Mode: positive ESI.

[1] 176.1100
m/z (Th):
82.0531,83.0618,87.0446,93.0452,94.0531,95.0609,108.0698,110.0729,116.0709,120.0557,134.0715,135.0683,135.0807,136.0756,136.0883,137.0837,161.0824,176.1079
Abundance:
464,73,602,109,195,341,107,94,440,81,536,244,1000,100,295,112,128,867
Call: Tentative composition C11H14NO+. tR 7.5 min.

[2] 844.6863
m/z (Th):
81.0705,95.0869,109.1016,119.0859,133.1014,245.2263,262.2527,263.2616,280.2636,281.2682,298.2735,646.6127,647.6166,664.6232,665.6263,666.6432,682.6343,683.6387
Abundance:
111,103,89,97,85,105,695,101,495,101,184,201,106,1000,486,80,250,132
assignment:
C6H9+,-,C8H13+,C9H11+,C10H13+,C18H29+,C18H32N+,-,C18H34NO+,-,-,-,-,-,-,C42H84NO4+ (C6H10O6 lost),C42H84NO5+ (C6H10O5 lost),-
Call: The ion is C48H94NO10+. Estimated probability 0.97. tR 7.6 min.

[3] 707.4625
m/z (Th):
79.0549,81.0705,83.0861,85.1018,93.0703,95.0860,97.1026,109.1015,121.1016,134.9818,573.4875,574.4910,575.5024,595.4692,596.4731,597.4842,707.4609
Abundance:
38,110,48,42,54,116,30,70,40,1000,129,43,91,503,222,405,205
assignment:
-,C6H9+,C6H11+,C6H13+,C7H9+,C7H11+,-,C8H13+,-,CH5NaO4P+,-,-,C35H68NaO4+ (C3HO4P lost),C37H64NaO4+ (CH5O4P lost),-,-,C38H69NaO8P+ precursor
Call: Ion C38H69NaO8P+, likely [M+Na]+ of C38H69O8P; structure open. A better scan would help confirm this. Estimated probability 0.75. tR 7.7 min.
Chance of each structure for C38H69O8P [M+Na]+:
  CCC=CCC=CCC=CCCCCCCCC(=O)OC(COC(=O)CCCCCCCCCCCCCCC)COP(=O)(O)OC 16%
  CCC=CCC=CCC=CCCCCCCCCCC(=O)OC(COC(=O)CCCCCCCCCCCCC)COP(=O)(O)OC 9%
  CCCCC=CCC=CCCCCCCCC(=O)OC(COC(=O)CCCCCCCC=CCCCCCCC)COP(=O)(O)OC 4%
  not listed 71%

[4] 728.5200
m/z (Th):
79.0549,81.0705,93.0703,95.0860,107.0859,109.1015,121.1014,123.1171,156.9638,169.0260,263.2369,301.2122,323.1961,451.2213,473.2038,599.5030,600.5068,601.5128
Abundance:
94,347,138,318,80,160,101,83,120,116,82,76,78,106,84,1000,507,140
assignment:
C6H7+,C6H9+,C7H9+,C7H11+,C8H11+,C8H13+,C9H13+,C9H15+,-,C4H10O5P+,C18H31O+,-,-,-,-,C39H67O4+ (CH8NO4P lost),-,-
Call: [M+NH4]+ of C40H71O8P; probably CCCCCC=CCC=CCCCCCCCC(=O)OCC(COP(=O)(O)OC)OC(=O)CCCCCCCC=CCC=CCCCCC or a near isomer. Estimated probability 0.71. tR 7.5 min.
Chance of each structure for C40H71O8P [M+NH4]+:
  CCCCCC=CCC=CCCCCCCCC(=O)OCC(COP(=O)(O)OC)OC(=O)CCCCCCCC=CCC=CCCCCC 71%
  CCC=CCC=CCC=CCCCCCCCCCC(=O)OC(COC(=O)CCCCCCCC=CCCCCCC)COP(=O)(O)OC 3%
  not listed 26%

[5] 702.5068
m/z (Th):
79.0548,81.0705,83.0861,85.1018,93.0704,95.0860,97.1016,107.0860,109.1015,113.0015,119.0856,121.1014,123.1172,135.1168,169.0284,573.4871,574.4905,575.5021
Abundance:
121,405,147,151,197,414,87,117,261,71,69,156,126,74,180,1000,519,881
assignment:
C6H7+,C6H9+,C6H11+,C6H13+,C7H9+,C7H11+,C7H13+,C8H11+,C8H13+,-,C9H11+,C9H13+,C9H15+,C10H15+,-,-,-,-
Call: Tentative composition C38H73NO8P+. Estimated probability 0.68. tR 7.6 min.

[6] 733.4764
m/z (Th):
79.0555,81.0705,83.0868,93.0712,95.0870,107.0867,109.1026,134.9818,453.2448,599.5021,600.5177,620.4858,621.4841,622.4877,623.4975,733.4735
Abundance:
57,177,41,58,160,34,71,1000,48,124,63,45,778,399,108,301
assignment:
-,C6H9+,-,-,-,-,-,CH5NaO4P+,-,C37H68NaO4+ (C3H3O4P lost),-,-,-,-,-,C40H71NaO8P+ precursor
Call: [M+Na]+ of C40H71O8P; a weak lead is CCCCCC=CCC=CCCCCCCCC(=O)OCC(COP(=O)(O)OC)OC(=O)CCCCCCCC=CCC=CCCCCC or something close to it. Estimated probability 0.61. tR 7.3 min.
Chance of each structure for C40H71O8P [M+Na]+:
  CCCCCC=CCC=CCCCCCCCC(=O)OCC(COP(=O)(O)OC)OC(=O)CCCCCCCC=CCC=CCCCCC 61%
  CCC=CCC=CCC=CCCCCCCCCCC(=O)OC(COC(=O)CCCCCCCC=CCCCCCC)COP(=O)(O)OC 4%
  not listed 35%

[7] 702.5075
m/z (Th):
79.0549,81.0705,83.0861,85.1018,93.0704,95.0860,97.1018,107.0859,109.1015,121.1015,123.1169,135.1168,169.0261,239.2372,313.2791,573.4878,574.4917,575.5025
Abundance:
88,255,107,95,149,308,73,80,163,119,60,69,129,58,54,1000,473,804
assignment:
C6H7+,C6H9+,C6H11+,C6H13+,C7H9+,C7H11+,C7H13+,C8H11+,C8H13+,C9H13+,C9H15+,C10H15+,C4H10O5P+,C16H31O+,-,C37H65O4+ (CH8NO4P lost),-,-
Call: Tentative composition C38H73NO8P+. Estimated probability 0.68. tR 7.1 min.
Chance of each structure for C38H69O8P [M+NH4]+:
  CCC=CCC=CCC=CCCCCCCCC(=O)OC(COC(=O)CCCCCCCCCCCCCCC)COP(=O)(O)OC 13%
  not listed 87%

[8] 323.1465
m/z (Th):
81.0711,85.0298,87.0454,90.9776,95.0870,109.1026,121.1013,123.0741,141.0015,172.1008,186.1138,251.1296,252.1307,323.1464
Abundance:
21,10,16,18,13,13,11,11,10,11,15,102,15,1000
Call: Ion C15H24NaO6+, likely [M+Na]+ of C15H24O6; structure open. tR 7.3 min.

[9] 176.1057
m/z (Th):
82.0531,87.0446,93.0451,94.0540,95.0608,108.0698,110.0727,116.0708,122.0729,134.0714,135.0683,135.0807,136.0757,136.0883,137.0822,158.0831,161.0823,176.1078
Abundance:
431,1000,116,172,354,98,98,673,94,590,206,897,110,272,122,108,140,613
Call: Tentative composition C11H14NO+. tR 7.4 min.

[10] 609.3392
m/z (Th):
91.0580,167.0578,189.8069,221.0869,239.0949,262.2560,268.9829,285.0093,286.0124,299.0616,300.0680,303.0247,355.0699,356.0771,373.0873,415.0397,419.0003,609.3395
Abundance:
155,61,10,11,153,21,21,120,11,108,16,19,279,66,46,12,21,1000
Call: Reads as siloxane background ion. Estimated probability 0.95. tR 7.7 min.

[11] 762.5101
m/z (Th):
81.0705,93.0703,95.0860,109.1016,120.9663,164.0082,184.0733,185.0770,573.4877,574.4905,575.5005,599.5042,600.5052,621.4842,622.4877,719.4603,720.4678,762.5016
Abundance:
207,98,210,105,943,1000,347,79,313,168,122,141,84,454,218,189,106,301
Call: Fragments with one fitting formula: 109.1016 C8H13+, 95.0860 C7H11+, 93.0703 C7H9+, 81.0705 C6H9+. tR 7.7 min.

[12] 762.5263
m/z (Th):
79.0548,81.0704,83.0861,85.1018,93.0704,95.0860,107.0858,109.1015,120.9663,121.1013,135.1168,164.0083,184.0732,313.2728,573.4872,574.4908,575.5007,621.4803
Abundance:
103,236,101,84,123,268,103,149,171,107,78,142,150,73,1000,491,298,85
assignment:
C6H7+,C6H9+,C6H11+,C6H13+,C7H9+,C7H11+,C8H11+,C8H13+,-,C9H13+,C10H15+,C2H8NNaO4P+,-,-,-,-,C35H68NaO4+ (C3H10NO6P lost),-
Call: Tentative composition C38H78NNaO10P+. This ion alone may not settle the call. Estimated probability 0.85. tR 7.7 min.

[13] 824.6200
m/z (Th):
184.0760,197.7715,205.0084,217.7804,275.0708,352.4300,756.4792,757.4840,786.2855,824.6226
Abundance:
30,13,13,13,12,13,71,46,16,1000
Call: Tentative composition C47H87NO8P+. A better scan would help confirm this. tR 7.7 min.

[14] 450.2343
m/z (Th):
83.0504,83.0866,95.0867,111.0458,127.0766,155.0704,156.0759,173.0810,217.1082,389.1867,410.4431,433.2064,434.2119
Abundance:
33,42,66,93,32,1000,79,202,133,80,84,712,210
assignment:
-,C6H11+,C7H11+,-,-,C8H11O3+,-,C8H13O4+,C10H17O5+,-,-,-,-
Call: Tentative composition C20H36NO10+. This ion alone may not settle the call. Estimated probability 0.51. tR 7.1 min.

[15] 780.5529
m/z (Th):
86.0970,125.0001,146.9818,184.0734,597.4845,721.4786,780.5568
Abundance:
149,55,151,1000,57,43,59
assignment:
C5H12N+,C2H6O4P+,-,C5H15NO4P+,-,-,C44H79NO8P+ precursor
Call: Probably PC 36:5, C44H78NO8P, as [M+H]+. Estimated probability 0.82. tR 7.1 min.

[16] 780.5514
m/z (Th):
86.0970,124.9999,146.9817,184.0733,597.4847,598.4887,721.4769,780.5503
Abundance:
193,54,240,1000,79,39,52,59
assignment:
C5H12N+,C2H6O4P+,-,C5H15NO4P+,-,-,-,C44H79NO8P+ precursor
Call: Probably PC 36:5, C44H78NO8P, as [M+H]+. Estimated probability 0.82. tR 7.7 min.

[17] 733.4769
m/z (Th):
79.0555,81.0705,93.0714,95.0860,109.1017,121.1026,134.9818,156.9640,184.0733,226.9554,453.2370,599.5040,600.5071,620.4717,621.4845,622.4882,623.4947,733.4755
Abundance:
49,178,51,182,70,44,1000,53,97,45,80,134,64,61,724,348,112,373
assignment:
-,C6H9+,-,C7H11+,C8H13+,-,CH5NaO4P+,-,-,-,-,-,-,-,-,-,-,C40H71NaO8P+ precursor
Call: [M+Na]+ of C40H71O8P; a weak lead is CCCCCC=CCC=CCCCCCCCC(=O)OCC(COP(=O)(O)OC)OC(=O)CCCCCCCC=CCC=CCCCCC or something close to it. A better scan would help confirm this. Estimated probability 0.57. tR 7.7 min.
Chance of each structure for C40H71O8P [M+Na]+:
  CCCCCC=CCC=CCCCCCCCC(=O)OCC(COP(=O)(O)OC)OC(=O)CCCCCCCC=CCC=CCCCCC 57%
  CCC=CCC=CCC=CCCCCCCCCCC(=O)OC(COC(=O)CCCCCCCC=CCCCCCC)COP(=O)(O)OC 3%
  not listed 40%

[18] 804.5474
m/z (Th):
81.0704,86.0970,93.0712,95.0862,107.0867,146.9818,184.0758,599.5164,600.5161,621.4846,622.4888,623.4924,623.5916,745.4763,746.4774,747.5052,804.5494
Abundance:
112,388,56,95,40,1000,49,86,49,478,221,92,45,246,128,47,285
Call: Losses from the precursor: C3H9N to 745.4763. Fragments with one fitting formula: 95.0862 C7H11+, 86.0970 C5H12N+, 81.0704 C6H9+. tR 7.7 min.

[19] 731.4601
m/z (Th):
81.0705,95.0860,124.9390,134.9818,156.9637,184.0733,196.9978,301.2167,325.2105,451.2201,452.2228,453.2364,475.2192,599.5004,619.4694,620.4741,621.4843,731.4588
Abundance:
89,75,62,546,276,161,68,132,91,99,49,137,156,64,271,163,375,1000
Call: Fragments with one fitting formula: 95.0860 C7H11+, 81.0705 C6H9+. tR 7.8 min.

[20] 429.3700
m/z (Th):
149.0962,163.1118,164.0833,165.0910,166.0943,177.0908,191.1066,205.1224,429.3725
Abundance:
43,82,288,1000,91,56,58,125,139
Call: Fragments with one fitting formula: 163.1118 C11H15O+. Candidate ion formulas, none certain: C24H49N2O4+ (78% of fragment height). tR 7.2 min.

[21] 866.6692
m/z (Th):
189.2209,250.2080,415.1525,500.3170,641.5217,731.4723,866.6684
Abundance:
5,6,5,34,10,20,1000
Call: Tentative composition C48H93NNaO10+. tR 7.4 min.

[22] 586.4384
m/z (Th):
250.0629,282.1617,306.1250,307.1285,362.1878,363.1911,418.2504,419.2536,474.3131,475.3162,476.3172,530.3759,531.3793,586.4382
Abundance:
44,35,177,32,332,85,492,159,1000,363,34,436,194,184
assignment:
C12H13NO3P+,-,-,-,C20H29NO3P+,-,C24H37NO3P+ (C12H24 lost),-,C28H45NO3P+ (C8H16 lost),-,-,C32H53NO3P+ (C4H8 lost),-,C36H61NO3P+ precursor
Call: Ion C36H61NO3P+, likely [M+H]+ of C36H60NO3P; structure open. Class: Benzene and substituted derivatives. Estimated probability 0.83. tR 7.2 min.
Chance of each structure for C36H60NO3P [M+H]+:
  CCCCN(CCCC)P(=O)(Oc1ccc(C(C)(C)C)cc1C(C)(C)C)Oc1ccc(C(C)(C)C)cc1C(C)(C)C (in silico) 11%
  CC(C)(C)c1cc(C(C)(C)C)c(OP(N)(=O)Oc2c(C(C)(C)C)cc(C(C)(C)C)cc2C(C)(C)C)c(C(C)(C)C)c1 (in silico) 3%
  not listed 86%

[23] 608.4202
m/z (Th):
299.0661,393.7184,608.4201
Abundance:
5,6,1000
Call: Tentative composition C36H60NNaO3P+. This ion alone may not settle the call. tR 7.2 min.

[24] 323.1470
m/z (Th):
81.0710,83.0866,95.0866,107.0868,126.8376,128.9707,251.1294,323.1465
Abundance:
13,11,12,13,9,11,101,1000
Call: Tentative composition C15H24NaO6+. A better scan would help confirm this. tR 7.7 min.

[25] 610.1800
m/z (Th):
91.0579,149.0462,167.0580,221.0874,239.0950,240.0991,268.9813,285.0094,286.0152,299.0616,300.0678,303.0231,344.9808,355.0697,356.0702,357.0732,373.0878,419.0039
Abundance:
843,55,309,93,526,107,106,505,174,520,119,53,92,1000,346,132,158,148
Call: Reads as siloxane background ion. Estimated probability 0.95. tR 7.7 min.

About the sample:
Species: Zea mays
Instrument: Q-Exactive
Health: healthy
Method: Q-Exactive LC-MS/MS
Title: 3D-Maize I
